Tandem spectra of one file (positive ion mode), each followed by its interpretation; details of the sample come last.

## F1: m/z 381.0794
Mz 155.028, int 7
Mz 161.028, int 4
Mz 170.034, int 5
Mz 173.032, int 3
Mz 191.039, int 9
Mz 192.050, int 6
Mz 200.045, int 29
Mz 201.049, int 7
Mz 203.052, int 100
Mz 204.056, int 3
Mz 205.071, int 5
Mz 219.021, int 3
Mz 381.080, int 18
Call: Ion formula C15H18NaO10+; adduct and structure open. A better scan would help confirm this. Confidence 0.96. Retention time: 0.3 min.
Peaks: 381.080: C15H18NaO10+ (precursor); 205.071: C8H13O6+ loss of C7H5NaO4; 203.052: C6H12NaO6+ loss of C9H6O4; 200.045: C10H9NaO3+•

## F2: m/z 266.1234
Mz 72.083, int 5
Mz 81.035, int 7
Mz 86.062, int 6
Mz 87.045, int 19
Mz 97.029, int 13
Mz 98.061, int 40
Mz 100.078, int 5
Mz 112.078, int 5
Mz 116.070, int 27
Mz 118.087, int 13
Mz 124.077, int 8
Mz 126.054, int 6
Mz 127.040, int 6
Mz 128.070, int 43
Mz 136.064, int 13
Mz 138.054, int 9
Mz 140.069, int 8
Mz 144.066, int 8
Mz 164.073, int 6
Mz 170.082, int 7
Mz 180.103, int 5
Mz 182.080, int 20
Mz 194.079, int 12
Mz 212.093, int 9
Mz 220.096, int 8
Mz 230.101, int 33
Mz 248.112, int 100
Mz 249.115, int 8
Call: Ion C10H20NO7+, likely [M+H]+ of C10H19NO7; structure open. Retention time: 0.3 min.

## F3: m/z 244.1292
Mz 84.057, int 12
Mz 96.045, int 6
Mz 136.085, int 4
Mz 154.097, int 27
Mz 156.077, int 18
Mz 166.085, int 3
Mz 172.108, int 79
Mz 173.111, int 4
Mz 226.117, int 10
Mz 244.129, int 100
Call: Ranked ion formulas (unconfirmed): C10H18N3O4+ (score 0.94, explains 57%). Top candidate: [M+H]+ of C10H17N3O4. Under C10H18N3O4+: main product ions: 172.108 C7H14N3O2+, 156.077 C6H10N3O2+, 154.097 C7H12N3O+, 96.045 C5H6NO+. Retention time: 0.4 min.

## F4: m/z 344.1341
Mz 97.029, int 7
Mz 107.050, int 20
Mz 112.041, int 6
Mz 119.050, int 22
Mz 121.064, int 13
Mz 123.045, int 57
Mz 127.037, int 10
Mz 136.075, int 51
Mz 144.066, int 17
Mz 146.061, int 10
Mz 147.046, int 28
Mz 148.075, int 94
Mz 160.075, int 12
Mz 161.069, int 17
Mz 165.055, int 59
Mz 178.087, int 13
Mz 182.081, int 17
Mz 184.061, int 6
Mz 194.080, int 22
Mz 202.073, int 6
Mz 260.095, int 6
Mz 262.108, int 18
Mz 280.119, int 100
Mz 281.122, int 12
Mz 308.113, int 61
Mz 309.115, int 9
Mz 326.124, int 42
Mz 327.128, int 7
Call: [M+H]+ of C15H21NO8; probably N-Fructosyl tyrosine, O=C(O)C(Cc1ccc(O)cc1)NCC1(O)OC(CO)C(O)C1O or a near isomer. Confidence 0.81. Retention time: 0.4 min.
Peaks: 326.124: C15H20NO7+ loss of H2O; 308.113: C15H18NO6+ loss of 2 H2O; 280.119: C14H18NO5+ loss of CH2O2 + H2O; 262.108: C14H16NO4+ loss of CH6O4; 184.061: C8H10NO4+ loss of C7H12O4; 182.081: C9H12NO3+ loss of C6H10O5; 178.087: C10H12NO2+ loss of C5H10O6; 165.055: C9H9O3+ loss of C6H13NO5; 160.075: C10H10NO+ loss of C5H12O7; 148.075: C9H10NO+ loss of C6H12O7; 146.061: C9H8NO+ loss of C6H14O7; 144.066: C6H10NO3+; 136.075: C8H10NO+; 123.045: C7H7O2+; 119.050: C8H7O+; 107.050: C7H7O+; 97.029: C5H5O2+
Candidates for C15H21NO8 [M+H]+, with the chance of each: N-(1-deoxy-fructopyranos-1-yl)-tyrosine betaine, O=C(O)C(Cc1ccc(O)cc1)NCC1(O)OCC(O)C(O)C1O, p=0.16; N-Fructosyl tyrosine, O=C(O)C(Cc1ccc(O)cc1)NCC1(O)OC(CO)C(O)C1O, p=0.16; O=C(O)C(Cc1ccc(O)cc1)NCC(=O)C(O)C(O)C(O)CO, p=0.04; not listed, p=0.64

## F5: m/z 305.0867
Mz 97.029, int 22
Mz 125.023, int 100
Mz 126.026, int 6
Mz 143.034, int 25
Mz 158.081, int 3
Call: Ion formula probably C12H17O9+. The call may need more than this one scan. Confidence 0.67. Retention time: 0.4 min.
Peaks: 143.034: C6H7O4+ loss of C6H10O5; 125.023: C6H5O3+ loss of C6H12O6; 97.029: C5H5O2+

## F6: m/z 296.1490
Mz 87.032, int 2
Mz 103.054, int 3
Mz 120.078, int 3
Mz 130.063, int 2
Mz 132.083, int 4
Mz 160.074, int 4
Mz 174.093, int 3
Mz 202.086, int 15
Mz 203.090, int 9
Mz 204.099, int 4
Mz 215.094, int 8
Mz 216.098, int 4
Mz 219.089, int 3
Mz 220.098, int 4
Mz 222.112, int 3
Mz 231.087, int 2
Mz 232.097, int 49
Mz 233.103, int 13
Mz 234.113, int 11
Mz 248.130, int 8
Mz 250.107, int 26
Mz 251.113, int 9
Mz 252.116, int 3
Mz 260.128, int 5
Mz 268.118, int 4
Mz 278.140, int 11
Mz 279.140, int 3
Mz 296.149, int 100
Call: Precursor loses 2 H2O to 260.128, C2H6O to 250.107. Small ions: 103.054 C8H7+. Retention time: 0.6 min.

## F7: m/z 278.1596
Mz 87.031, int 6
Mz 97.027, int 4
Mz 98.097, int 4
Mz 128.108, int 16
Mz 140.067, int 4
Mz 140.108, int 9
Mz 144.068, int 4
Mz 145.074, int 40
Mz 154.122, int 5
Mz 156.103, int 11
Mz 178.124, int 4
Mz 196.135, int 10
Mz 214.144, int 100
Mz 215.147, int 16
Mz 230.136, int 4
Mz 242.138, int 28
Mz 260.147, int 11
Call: Ion formula probably C12H24NO6+. The call may need more than this one scan. Confidence 0.59. Retention time: 0.6 min.
Peaks: 214.144: C11H20NO3+ loss of CH2O2 + H2O; 154.122: C9H16NO+ loss of C3H8O5; 128.108: C7H14NO+ loss of C5H10O5

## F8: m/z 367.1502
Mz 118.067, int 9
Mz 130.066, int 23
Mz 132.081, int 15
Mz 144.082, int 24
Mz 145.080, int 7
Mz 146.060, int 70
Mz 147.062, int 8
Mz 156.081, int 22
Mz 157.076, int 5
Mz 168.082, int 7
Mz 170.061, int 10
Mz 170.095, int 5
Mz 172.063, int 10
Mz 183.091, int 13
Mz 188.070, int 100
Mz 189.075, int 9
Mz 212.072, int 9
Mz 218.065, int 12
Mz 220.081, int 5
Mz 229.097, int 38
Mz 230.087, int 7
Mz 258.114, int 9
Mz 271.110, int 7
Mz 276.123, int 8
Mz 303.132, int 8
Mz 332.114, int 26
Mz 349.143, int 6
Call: [M+H]+ of C17H22N2O7, probably 1-beta-D-Glucopyranosyl-L-tryptophan, NC(Cc1cn(C2OC(CO)C(O)C(O)C2O)c2ccccc12)C(=O)O. Confidence 0.71. Retention time: 0.9 min.
Peaks: 276.123: C15H18NO4+ loss of C2H5NO3; 229.097: C13H13N2O2+ loss of C4H10O5; 220.081: C8H14NO6+ loss of C9H9NO; 218.065: C8H12NO6+ loss of C9H11NO; 188.070: C11H10NO2+ loss of C6H13NO5; 170.061: C11H8NO+ loss of C6H15NO6; 168.082: C12H10N+ loss of C5H13NO7; 157.076: C10H9N2+; 156.081: C11H10N+; 146.060: C9H8NO+; 144.082: C10H10N+; 132.081: C9H10N+; 130.066: C9H8N+ indolylmethyl (quinolinium)
Candidates for C17H22N2O7 [M+H]+, with the chance of each: 1-beta-D-Glucopyranosyl-L-tryptophan, NC(Cc1cn(C2OC(CO)C(O)C(O)C2O)c2ccccc12)C(=O)O, p=0.71; Tryptophan 2-C-mannoside, NC(Cc1c(C2OC(CO)C(O)C(O)C2O)[nH]c2ccccc12)C(=O)O, p=0.09; not listed, p=0.20

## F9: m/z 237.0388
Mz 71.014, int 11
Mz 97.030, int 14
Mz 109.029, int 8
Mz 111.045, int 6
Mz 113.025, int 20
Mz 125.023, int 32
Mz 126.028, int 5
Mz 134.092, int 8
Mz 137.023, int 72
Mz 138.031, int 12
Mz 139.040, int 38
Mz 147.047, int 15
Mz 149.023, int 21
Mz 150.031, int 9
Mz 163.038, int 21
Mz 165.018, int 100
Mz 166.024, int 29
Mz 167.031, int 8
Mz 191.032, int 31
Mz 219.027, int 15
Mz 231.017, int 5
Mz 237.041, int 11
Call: Precursor loses H2O to 219.027, CH2O2 to 191.032, C2H2O3 to 163.038. Small ions: 125.023 C6H5O3+, 109.029 C6H5O2+. Retention time: 1.3 min.

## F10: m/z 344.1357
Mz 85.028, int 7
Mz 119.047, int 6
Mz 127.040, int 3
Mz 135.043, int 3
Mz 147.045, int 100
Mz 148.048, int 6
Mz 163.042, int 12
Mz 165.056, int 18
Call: Tentatively Coumaroyl Hexoside, O=C(C=Cc1ccc(O)cc1)OC1OC(CO)C(O)C(O)C1O or a related isomer (C15H18O8, [M+NH4]+). Confidence 0.57. Retention time: 2.0 min.
Peaks: 147.045: C9H7O2+ loss of C6H15NO6; 85.028: C4H5O2+
Candidates for C15H18O8 [M+NH4]+, with the chance of each: Coumaroyl Hexoside, O=C(C=Cc1ccc(O)cc1)OC1OC(CO)C(O)C(O)C1O, p=0.57; O=C(C=Cc1ccccc1O)OC1OC(CO)C(O)C(O)C1O, p=0.05; O=C(C=Cc1ccc(O)cc1)OCC1OC(O)C(O)C(O)C1O, p=0.04; O=C(O)C=Cc1ccc(OC2OC(CO)C(O)C(O)C2O)cc1, p=0.04; not listed, p=0.30

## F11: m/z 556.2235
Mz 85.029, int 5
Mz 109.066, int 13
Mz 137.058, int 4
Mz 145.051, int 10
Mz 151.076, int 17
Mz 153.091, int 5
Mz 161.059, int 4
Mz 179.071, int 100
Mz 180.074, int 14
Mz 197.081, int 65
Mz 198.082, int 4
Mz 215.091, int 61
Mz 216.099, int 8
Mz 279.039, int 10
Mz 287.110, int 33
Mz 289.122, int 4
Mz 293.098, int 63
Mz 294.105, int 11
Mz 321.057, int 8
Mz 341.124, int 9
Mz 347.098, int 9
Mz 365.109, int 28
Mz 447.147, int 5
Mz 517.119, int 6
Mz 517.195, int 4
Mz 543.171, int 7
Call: Ion C22H38NO15+, likely [M+NH4]+ of C22H34O15; structure open. Confidence 0.86. Retention time: 2.1 min.
Peaks: 365.109: C14H21O11+ loss of C8H17NO4; 347.098: C14H19O10+; 289.122: C20H17O2+; 215.091: C10H15O5+; 197.081: C10H13O4+; 179.071: C10H11O3+; 161.059: C10H9O2+; 153.091: C9H13O2+; 151.076: C9H11O2+; 109.066: C7H9O+; 85.029: C4H5O2+

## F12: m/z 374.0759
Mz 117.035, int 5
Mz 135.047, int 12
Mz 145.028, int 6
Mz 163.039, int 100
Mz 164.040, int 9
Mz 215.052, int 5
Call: Ranked ion formulas (unconfirmed): C17H16ClF3NO3+ (score 0.11, explains 85%); C20H15ClF2NO2+ (score 0.11, explains 85%). Retention time: 2.3 min.

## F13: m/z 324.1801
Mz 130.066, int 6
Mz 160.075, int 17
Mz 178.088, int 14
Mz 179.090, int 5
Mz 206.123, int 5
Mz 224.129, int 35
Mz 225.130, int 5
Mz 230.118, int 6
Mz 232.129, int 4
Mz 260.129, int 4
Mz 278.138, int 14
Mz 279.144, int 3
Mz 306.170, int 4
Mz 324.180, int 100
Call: Precursor loses H2O to 306.170, C2H6O to 278.138. Retention time: 2.3 min.

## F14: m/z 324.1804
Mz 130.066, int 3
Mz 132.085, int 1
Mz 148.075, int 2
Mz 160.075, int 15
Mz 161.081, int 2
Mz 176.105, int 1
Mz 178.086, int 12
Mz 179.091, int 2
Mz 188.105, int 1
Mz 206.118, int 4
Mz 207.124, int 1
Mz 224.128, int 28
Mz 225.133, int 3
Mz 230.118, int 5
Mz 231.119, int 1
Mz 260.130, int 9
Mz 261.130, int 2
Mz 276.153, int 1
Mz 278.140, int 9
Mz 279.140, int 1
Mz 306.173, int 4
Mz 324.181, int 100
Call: Precursor loses C2H6O to 278.140. Small ions: 148.075 C9H10NO+. Retention time: 2.4 min.

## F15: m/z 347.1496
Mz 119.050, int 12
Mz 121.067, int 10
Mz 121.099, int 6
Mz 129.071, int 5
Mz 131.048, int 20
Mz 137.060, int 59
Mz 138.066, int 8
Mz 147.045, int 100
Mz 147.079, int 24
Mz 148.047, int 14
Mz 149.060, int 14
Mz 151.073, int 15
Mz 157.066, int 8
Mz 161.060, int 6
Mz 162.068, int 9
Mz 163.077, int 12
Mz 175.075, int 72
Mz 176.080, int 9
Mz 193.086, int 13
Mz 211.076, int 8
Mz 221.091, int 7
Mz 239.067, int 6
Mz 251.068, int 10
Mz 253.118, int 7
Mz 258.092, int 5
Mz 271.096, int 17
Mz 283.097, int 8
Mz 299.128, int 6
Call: Small ions: 138.066 C6H8N3O+, 137.060 C8H9O2+. Retention time: 3.4 min.

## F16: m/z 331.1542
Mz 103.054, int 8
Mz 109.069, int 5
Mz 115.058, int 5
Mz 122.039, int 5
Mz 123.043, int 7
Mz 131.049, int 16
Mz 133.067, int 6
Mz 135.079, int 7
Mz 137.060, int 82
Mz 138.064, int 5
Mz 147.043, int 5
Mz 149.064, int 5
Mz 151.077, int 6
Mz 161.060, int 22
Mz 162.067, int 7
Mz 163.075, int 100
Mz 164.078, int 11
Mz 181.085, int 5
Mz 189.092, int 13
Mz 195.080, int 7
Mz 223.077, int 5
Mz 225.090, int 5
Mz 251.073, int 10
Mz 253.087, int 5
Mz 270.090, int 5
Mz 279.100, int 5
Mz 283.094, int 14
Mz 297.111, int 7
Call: Ion C19H23O5+, likely [M+H]+ of C19H22O5; structure open. Confidence 0.90. Retention time: 3.4 min.
Peaks: 253.087: C16H13O3+ loss of C3H10O2; 195.080: C14H11O+ loss of C5H12O4; 163.075: C10H11O2+ loss of C9H12O3; 161.060: C10H9O2+ loss of C9H14O3; 137.060: C8H9O2+ loss of C11H14O3; 131.049: C9H7O+; 103.054: C8H7+

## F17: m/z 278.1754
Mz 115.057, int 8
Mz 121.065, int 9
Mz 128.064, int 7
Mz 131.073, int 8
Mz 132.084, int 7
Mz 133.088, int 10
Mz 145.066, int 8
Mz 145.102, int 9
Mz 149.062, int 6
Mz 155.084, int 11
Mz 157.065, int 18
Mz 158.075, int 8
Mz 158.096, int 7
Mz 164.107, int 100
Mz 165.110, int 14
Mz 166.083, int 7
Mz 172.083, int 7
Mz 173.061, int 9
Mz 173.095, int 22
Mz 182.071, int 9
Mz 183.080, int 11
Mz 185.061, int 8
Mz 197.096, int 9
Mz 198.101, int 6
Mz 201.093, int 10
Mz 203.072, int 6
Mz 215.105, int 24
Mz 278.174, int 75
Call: Small ions: 164.107 C10H14NO+, 158.096 C11H12N+, 121.065 C8H9O+. Ranked ion formulas (unconfirmed): C16H24NO3+ (score 0.27, explains 31%). Retention time: 3.4 min.

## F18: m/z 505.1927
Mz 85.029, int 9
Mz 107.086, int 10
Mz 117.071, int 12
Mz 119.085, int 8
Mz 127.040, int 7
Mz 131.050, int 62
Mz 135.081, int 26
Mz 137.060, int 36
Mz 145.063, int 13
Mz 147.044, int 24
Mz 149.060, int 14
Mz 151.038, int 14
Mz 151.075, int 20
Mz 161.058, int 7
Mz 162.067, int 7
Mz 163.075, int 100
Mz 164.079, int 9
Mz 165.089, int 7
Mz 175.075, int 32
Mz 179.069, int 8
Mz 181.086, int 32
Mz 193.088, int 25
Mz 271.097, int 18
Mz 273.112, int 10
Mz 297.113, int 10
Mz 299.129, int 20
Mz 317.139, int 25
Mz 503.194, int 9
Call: Ion formula probably C22H33O13+. Confidence 0.80. Retention time: 3.5 min.
Peaks: 273.112: C16H17O4+; 271.097: C16H15O4+; 181.086: C10H13O3+; 175.075: C11H11O2+; 163.075: C10H11O2+; 151.075: C9H11O2+; 151.038: C8H7O3+; 149.060: C9H9O2+; 147.044: C9H7O2+; 137.060: C8H9O2+; 135.081: C9H11O+; 131.050: C9H7O+; 127.040: C6H7O3+; 119.085: C9H11+; 117.071: C9H9+; 107.086: C8H11+; 85.029: C4H5O2+

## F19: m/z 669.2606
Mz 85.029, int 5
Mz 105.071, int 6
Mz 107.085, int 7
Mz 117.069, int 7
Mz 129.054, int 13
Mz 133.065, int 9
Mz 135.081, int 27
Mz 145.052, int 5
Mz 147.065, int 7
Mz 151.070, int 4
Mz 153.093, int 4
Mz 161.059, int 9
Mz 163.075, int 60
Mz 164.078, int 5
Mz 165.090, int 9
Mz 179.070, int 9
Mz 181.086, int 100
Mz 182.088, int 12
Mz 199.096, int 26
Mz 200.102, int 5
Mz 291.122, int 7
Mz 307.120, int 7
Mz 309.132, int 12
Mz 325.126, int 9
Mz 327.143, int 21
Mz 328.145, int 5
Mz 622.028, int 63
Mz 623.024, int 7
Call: Ion C28H45O18+, likely [M+H]+ of C28H44O18; structure open. Confidence 0.83. Retention time: 3.7 min.
Peaks: 327.143: C16H23O7+; 199.096: C10H15O4+; 181.086: C10H13O3+; 179.070: C10H11O3+; 165.090: C10H13O2+; 163.075: C10H11O2+; 147.065: C6H11O4+; 135.081: C9H11O+; 133.065: C9H9O+; 107.085: C8H11+; 105.071: C8H9+; 85.029: C4H5O2+

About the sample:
Source given for the study: food fermentation metagenome
Instrument: maXis
Study design: Global FoodOmics study of food samples including chocolate, tea, egg, dairy and others from a plate of fermented or ethanol-extracted foods. Runs are different food items analysed by LC-MS/MS, plus solvent blanks and standards. The design is a survey of food types rather than a treatment comparison.
Food item: relief tonics
Method: C18 RP-UHPLC, positive mode, maXis Impact
Material: plant
Extract: ethanol
Project: GFOP - Food - Plate6 chocolate tea egg
